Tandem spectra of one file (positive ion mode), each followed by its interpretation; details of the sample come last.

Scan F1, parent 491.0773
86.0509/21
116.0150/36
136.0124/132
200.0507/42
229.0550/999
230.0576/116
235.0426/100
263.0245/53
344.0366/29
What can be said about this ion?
Ranked ion formulas (unconfirmed): C18H23N2O10S2+ 0.09. It comes off at 153 s.

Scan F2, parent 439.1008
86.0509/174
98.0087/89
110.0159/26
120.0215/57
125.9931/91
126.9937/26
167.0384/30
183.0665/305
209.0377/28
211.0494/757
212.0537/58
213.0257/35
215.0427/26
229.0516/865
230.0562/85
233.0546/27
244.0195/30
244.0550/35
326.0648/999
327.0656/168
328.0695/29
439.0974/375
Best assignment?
Ranked ion formulas (unconfirmed): C17H20N4O8P+ 0.17. It comes off at 154 s.

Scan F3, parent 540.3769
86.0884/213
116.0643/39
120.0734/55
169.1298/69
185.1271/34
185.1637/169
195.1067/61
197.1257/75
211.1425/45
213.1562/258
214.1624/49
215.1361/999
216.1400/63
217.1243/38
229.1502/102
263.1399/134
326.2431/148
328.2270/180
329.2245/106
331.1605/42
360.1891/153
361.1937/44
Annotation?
Best ion formula, uncertain: C27H50N5O6+. It comes off at 164 s.
Candidates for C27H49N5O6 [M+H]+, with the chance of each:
CCC(C)C(NC(=O)C(CC(C)C)NC(=O)C(N)C(C)C)C(=O)NC(C(=O)N1CCCC1C(=O)O)C(C)C 20%
none of these 80%
Peak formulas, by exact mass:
360.1891 = C14H26N5O6+
331.1605 = C13H23N4O6+
326.2431 = C17H32N3O3+
263.1399 = C14H19N2O3+
211.1425 = C11H19N2O2+
195.1067 = C5H15N4O4+
185.1637 = C10H21N2O+

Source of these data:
Source given for the study: Homo sapiens
Acquired on: maXis
Extract: SPE, 100% methanol elution
Medium: tryptic soy broth
Setting: aerobic
Strain: Enterococcus faecalis TX2137
Method: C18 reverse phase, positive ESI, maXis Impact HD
Material: culture supernatant
Project: HMP cultures full set
Tags: bacteria, cultures, gut
Accession: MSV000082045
